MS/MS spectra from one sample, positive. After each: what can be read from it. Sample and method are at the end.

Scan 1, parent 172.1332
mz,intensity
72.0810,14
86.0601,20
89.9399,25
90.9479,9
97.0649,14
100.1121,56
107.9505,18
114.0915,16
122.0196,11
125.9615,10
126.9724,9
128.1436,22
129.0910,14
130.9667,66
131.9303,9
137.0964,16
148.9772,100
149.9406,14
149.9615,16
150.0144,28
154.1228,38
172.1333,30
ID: Composition C9H18NO2+; not identified further. Some main peaks are unassigned, so the spectrum may be mixed. Elutes at 1.1 min.

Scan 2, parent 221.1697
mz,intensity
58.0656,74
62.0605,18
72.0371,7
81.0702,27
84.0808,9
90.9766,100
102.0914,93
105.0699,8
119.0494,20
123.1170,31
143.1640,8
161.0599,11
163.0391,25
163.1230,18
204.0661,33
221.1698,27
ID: Fragments with one fitting formula: 102.0914 C5H12NO+, 62.0605 C2H8NO+, 58.0656 C3H8N+. Formula: undetermined. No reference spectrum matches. Elutes at 1.8 min.

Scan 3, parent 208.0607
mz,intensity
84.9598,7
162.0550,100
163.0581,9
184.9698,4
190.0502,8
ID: C10H10NO4+; most likely C10H9NO4 as [M+H]+. No structure assigned. (p = 0.90). Elutes at 0.7 min.
Annotated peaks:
162.0550 = C9H8NO2+ (CH2O2 lost)
190.0502 = C10H8NO3+ (H2O lost)

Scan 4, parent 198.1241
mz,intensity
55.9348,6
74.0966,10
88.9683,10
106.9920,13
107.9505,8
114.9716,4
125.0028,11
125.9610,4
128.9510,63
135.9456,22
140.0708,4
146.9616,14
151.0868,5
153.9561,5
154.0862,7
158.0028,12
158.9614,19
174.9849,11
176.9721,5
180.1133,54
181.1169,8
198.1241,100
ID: Mass differences fit H2O to 180.1133. Fragments with one fitting formula: 154.0862 C8H12NO2+, 151.0868 C8H11N2O+, 140.0708 C7H10NO2+, 74.0966 C4H12N+. Formula: undetermined. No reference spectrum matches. Elutes at 1.0 min.

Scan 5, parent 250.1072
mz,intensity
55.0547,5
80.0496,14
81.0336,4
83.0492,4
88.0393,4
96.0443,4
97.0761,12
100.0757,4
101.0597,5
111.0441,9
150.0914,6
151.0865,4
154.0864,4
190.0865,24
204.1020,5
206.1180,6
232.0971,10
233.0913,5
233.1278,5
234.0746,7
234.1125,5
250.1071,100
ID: Composition C13H16NO4+; not identified further. This scan alone may not settle the call. (p = 0.91). Elutes at 0.5 min.
Annotated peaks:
55.0547 = C4H7+ (C9H9NO4 lost)
80.0496 = C5H6N+ (C8H10O4 lost)
81.0336 = C5H5O+ (C8H11NO3 lost)
83.0492 = C5H7O+ (C8H9NO3 lost)
88.0393 = C3H6NO2+ (C10H10O2 lost)
96.0443 = C5H6NO+ (C8H10O3 lost)
100.0757 = C5H10NO+ (C8H6O3 lost)
101.0597 = C5H9O2+ (C8H7NO2 lost)
111.0441 = C6H7O2+ (C7H9NO2 lost)
150.0914 = C9H12NO+ (C4H4O3 lost)
154.0864 = C8H12NO2+ (C5H4O2 lost)
190.0865 = C11H12NO2+ (C2H4O2 lost)
204.1020 = C12H14NO2+ (CH2O2 lost)
206.1180 = C12H16NO2+ (CO2 lost)
232.0971 = C13H14NO3+ (H2O lost)
250.1071 = C13H16NO4+ precursor

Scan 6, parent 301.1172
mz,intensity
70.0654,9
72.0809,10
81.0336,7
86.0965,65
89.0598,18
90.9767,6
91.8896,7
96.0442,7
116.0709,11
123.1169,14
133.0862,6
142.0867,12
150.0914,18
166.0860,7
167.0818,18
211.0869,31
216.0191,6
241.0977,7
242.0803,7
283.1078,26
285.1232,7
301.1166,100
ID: Mass differences fit H2O to 283.1078. Formula candidates: C16H17N2O4+ (86% of fragment height); C11H18ClN6O2+ (89% of fragment height). Top candidate: [M+H]+ of C16H16N2O4. Assuming C16H17N2O4+: fragment formulas: 283.1078 C16H15N2O3+, 241.0977 C14H13N2O2+, 211.0869 C13H11N2O+, 167.0818 C8H11N2O2+, 166.0860 C9H12NO2+, 150.0914 C9H12NO+, 142.0867 C7H12NO2+, 116.0709 C5H10NO2+, 96.0442 C5H6NO+, 81.0336 C5H5O+, 72.0809 C4H10N+, 70.0654 C4H8N+. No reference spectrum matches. Elutes at 2.3 min.

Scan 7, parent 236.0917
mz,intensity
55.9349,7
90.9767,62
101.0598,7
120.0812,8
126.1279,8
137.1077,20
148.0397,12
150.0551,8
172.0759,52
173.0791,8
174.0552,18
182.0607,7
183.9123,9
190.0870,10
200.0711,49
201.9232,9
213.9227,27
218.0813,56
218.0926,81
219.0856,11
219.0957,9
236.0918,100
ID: Tentative composition C12H14NO4+. Elutes at 0.9 min.

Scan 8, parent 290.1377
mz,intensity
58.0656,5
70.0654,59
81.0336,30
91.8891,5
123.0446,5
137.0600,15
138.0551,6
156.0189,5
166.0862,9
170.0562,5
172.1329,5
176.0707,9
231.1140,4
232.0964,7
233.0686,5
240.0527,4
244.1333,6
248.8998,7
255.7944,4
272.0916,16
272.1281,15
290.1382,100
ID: Mass differences fit H2O to 272.1281, CH2O2 to 244.1333. Formula candidates: C16H20NO4+ (71% of fragment height). Top candidate: [M+H]+ of C16H19NO4. Assuming C16H20NO4+: fragments: 272.1281 C16H18NO3+, 244.1333 C15H18NO2+, 232.0964 C13H14NO3+, 176.0707 C10H10NO2+, 166.0862 C9H12NO2+, 138.0551 C7H8NO2+, 137.0600 C8H9O2+, 123.0446 C7H7O2+, 81.0336 C5H5O+, 70.0654 C4H8N+, 58.0656 C3H8N+. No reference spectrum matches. Elutes at 0.7 min.

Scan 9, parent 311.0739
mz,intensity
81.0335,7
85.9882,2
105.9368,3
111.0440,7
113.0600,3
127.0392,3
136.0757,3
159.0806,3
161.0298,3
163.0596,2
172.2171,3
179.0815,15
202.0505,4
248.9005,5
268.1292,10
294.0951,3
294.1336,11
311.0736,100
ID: Tentative composition C12H16NaO8+. This scan alone may not settle the call. Elutes at 0.4 min.

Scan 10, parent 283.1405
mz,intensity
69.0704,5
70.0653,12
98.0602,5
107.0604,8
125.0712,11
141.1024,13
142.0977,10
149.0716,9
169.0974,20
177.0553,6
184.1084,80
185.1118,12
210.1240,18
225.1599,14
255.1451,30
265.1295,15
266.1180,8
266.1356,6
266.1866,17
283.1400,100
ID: Tentative composition C12H19N4O4+. (p = 0.51). Elutes at 0.7 min.
Annotated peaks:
69.0704 = C5H9+
70.0653 = C4H8N+
98.0602 = C5H8NO+ (C7H11N3O3 lost)
107.0604 = C6H7N2+ (C6H12N2O4 lost)
125.0712 = C6H9N2O+ (C6H10N2O3 lost)
141.1024 = C7H13N2O+ (C5H6N2O3 lost)
142.0977 = C6H12N3O+ (C6H7NO3 lost)
149.0716 = C8H9N2O+ (C4H10N2O3 lost)
169.0974 = C8H13N2O2+ (C4H6N2O2 lost)
177.0553 = C10H9O3+ (C2H10N4O lost)
184.1084 = C8H14N3O2+ (C4H5NO2 lost)
210.1240 = C10H16N3O2+ (C2H3NO2 lost)
255.1451 = C11H19N4O3+ (CO lost)
265.1295 = C12H17N4O3+ (H2O lost)
283.1400 = C12H19N4O4+ precursor

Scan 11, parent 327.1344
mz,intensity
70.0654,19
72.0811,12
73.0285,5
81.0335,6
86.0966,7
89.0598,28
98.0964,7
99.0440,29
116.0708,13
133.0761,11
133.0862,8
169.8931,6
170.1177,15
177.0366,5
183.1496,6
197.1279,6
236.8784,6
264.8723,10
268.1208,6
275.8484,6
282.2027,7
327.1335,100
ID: Fragments with one fitting formula: 170.1177 C9H16NO2+, 133.0862 C6H13O3+, 133.0761 C8H9N2+, 116.0708 C5H10NO2+, 99.0440 C5H7O2+, 98.0964 C6H12N+, 89.0598 C4H9O2+, 86.0966 C5H12N+, 81.0335 C5H5O+, 73.0285 C3H5O2+, 72.0811 C4H10N+, 70.0654 C4H8N+. Often a marker: 133.0862 (polyethylene glycol unit), 89.0598 (polyethylene glycol unit), 86.0966 (leucine or isoleucine immonium); isomers are possible. Formula candidates: C18H19N2O4+ (75% of fragment height). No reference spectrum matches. Elutes at 2.3 min.

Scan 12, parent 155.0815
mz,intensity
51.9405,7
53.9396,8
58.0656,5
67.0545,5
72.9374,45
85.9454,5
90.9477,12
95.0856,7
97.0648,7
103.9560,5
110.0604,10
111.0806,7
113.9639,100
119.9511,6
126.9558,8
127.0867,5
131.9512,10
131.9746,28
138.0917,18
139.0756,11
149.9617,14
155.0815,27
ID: C7H11N2O2+; most likely C7H10N2O2 as [M+H]+. No structure assigned. Some main peaks are unassigned, so the spectrum may be mixed. Elutes at 0.8 min.

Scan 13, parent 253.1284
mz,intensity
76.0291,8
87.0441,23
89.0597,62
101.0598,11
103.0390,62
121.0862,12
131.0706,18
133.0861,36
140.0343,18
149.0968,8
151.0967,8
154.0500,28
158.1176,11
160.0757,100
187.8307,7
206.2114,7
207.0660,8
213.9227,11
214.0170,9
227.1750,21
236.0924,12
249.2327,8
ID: Tentative composition C10H21O7+. (p = 0.58). Elutes at 1.1 min.
Annotated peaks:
87.0441 = C4H7O2+ (C6H14O5 lost)
89.0597 = C4H9O2+ (C6H12O5 lost)
101.0598 = C5H9O2+ (C5H12O5 lost)
103.0390 = C4H7O3+ (C6H14O4 lost)
121.0862 = C5H13O3+ (C5H8O4 lost)
131.0706 = C6H11O3+ (C4H10O4 lost)
133.0861 = C6H13O3+ (C4H8O4 lost)
151.0967 = C6H15O4+ (C4H6O3 lost)

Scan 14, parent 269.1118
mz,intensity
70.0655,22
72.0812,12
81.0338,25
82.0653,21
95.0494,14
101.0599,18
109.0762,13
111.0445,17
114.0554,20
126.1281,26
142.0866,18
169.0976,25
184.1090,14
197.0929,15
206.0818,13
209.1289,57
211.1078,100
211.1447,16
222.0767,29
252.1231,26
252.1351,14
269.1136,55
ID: Tentative composition C12H17N2O5+. This scan alone may not settle the call. (p = 0.62). Elutes at 0.5 min.
Annotated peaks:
70.0655 = C4H8N+ (C8H9NO5 lost)
72.0812 = C4H10N+ (C8H7NO5 lost)
81.0338 = C5H5O+ (C7H12N2O4 lost)
82.0653 = C5H8N+ (C7H9NO5 lost)
95.0494 = C6H7O+ (C6H10N2O4 lost)
101.0599 = C5H9O2+ (C7H8N2O3 lost)
109.0762 = C6H9N2+ (C6H8O5 lost)
111.0445 = C6H7O2+ (C6H10N2O3 lost)
114.0554 = C5H8NO2+ (C7H9NO3 lost)
142.0866 = C7H12NO2+ (C5H5NO3 lost)
169.0976 = C8H13N2O2+ (C4H4O3 lost)
197.0929 = C9H13N2O3+ (C3H4O2 lost)
206.0818 = C11H12NO3+ (CH5NO2 lost)
211.1078 = C10H15N2O3+ (C2H2O2 lost)
222.0767 = C11H12NO4+ (CH5NO lost)
269.1136 = C12H17N2O5+ precursor

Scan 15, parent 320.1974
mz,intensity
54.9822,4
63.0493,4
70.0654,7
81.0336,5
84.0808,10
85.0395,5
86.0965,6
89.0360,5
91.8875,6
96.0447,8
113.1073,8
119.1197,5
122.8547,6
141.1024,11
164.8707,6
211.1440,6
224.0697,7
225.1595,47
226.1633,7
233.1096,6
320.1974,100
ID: Tentative composition C17H26N3O3+. This scan alone may not settle the call. (p = 0.89). Elutes at 2.0 min.
Annotated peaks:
70.0654 = C4H8N+
81.0336 = C5H5O+
84.0808 = C5H10N+
85.0395 = C3H5N2O+
86.0965 = C5H12N+
96.0447 = C5H6NO+
113.1073 = C6H13N2+
141.1024 = C7H13N2O+ (C10H13NO2 lost)
211.1440 = C11H19N2O2+ (C6H7NO lost)
225.1595 = C12H21N2O2+ (C5H5NO lost)
320.1974 = C17H26N3O3+ precursor

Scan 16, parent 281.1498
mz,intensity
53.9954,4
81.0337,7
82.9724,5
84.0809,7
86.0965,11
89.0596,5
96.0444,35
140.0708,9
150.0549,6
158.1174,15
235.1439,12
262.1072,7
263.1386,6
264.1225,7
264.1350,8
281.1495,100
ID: Tentatively 3-methyl-2-(2-pyridin-3-yloxypropanoylamino)pentanoic acid, CCC(C)C(NC(=O)C(C)Oc1cccnc1)C(=O)O or a related isomer (C14H20N2O4, [M+H]+). Likely class: Carboxylic acids and derivatives. (p = 0.60). Elutes at 2.1 min.
Chance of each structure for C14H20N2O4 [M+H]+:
3-methyl-2-(2-pyridin-3-yloxypropanoylamino)pentanoic acid, CCC(C)C(NC(=O)C(C)Oc1cccnc1)C(=O)O, p=0.60
not listed, p=0.40
Annotated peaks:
81.0337 = C5H5O+
84.0809 = C5H10N+ (C9H11NO4 lost)
86.0965 = C5H12N+ (C9H9NO4 lost)
96.0444 = C5H6NO+ (C9H15NO3 lost)
140.0708 = C7H10NO2+ (C7H11NO2 lost)
150.0549 = C8H8NO2+ (C6H13NO2 lost)
158.1174 = C8H16NO2+ (C6H5NO2 lost)
235.1439 = C13H19N2O2+ (CH2O2 lost)
263.1386 = C14H19N2O3+ (H2O lost)
264.1225 = C14H18NO4+ (NH3 lost)
281.1495 = C14H21N2O4+ precursor

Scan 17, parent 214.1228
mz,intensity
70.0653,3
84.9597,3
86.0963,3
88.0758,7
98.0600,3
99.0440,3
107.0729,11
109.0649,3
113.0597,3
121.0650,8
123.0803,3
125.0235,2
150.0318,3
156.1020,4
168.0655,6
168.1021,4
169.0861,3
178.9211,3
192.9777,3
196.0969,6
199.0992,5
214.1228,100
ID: C14H16NO+; most likely C14H15NO as [M+H]+. No structure assigned. Elutes at 1.1 min.

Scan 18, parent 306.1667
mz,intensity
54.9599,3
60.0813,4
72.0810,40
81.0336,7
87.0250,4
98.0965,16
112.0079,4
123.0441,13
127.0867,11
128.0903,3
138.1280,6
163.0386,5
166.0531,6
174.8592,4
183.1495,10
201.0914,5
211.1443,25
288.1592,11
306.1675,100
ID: Formula candidates: C12H24N3O6+ (71% of fragment height). Top candidate: [M+H]+ of C12H23N3O6. Assuming C12H24N3O6+: assigned ions: 211.1443 C11H19N2O2+, 183.1495 C10H19N2O+, 163.0386 C9H7O3+, 138.1280 C9H16N+, 127.0867 C6H11N2O+, 123.0441 C7H7O2+, 98.0965 C6H12N+, 81.0336 C5H5O+, 72.0810 C4H10N+, 60.0813 C3H10N+. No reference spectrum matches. Elutes at 0.8 min.

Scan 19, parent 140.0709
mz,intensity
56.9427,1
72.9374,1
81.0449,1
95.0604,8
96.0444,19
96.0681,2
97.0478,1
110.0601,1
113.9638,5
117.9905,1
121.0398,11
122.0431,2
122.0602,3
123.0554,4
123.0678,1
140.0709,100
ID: Composition C7H10NO2+; not identified further. May be an in-source fragment. Elutes at 0.3 min.

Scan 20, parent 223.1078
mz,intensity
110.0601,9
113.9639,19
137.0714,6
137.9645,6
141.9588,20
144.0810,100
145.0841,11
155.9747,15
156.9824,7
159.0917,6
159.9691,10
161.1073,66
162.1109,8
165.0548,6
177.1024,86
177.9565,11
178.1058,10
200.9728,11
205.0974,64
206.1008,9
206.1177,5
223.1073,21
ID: C11H15N2O3+; most likely C11H14N2O3 as [M+H]+. No structure assigned. (p = 0.74). Elutes at 2.3 min.
Annotated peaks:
110.0601 = C6H8NO+ (C5H7NO2 lost)
137.0714 = C7H9N2O+ (C4H6O2 lost)
144.0810 = C10H10N+ (CH5NO3 lost)
159.0917 = C10H11N2+ (CH2O2 + H2O lost)
161.1073 = C10H13N2+ (CH2O3 lost)
165.0548 = C9H9O3+ (C2H6N2 lost)
177.1024 = C10H13N2O+ (CH2O2 lost)
205.0974 = C11H13N2O2+ (H2O lost)
223.1073 = C11H15N2O3+ precursor

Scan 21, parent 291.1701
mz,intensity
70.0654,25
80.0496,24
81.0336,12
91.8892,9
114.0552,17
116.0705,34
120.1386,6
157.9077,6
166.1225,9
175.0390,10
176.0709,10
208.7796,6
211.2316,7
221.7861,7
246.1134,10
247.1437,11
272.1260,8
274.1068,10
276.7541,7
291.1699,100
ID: C16H23N2O3+; most likely C16H22N2O3 as [M+H]+. No structure assigned. (p = 0.84). Elutes at 2.1 min.
Annotated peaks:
70.0654 = C4H8N+
80.0496 = C5H6N+
81.0336 = C5H5O+
114.0552 = C5H8NO2+ (C11H15NO lost)
116.0705 = C5H10NO2+ (C11H13NO lost)
166.1225 = C10H16NO+ (C6H7NO2 lost)
175.0390 = C10H7O3+ (C6H16N2 lost)
176.0709 = C10H10NO2+ (C6H13NO lost)
246.1134 = C14H16NO3+ (C2H7N lost)
247.1437 = C14H19N2O2+ (C2H4O lost)
291.1699 = C16H23N2O3+ precursor

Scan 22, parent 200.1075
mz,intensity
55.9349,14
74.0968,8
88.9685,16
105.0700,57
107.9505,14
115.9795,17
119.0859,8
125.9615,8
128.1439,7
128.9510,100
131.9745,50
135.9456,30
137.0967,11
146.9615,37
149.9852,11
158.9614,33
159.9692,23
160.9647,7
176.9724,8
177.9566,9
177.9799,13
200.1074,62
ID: Tentative composition C13H14NO+. Some main peaks are unassigned, so the spectrum may be mixed. Elutes at 2.2 min.

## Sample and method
Sample origin: Homo sapiens
Mass spectrometer: Q Exactive
Material: stool
Method: positive mode, Q Exactive
Clinical group: schizophrenia
Project: Schizophrenia and aging study
MassIVE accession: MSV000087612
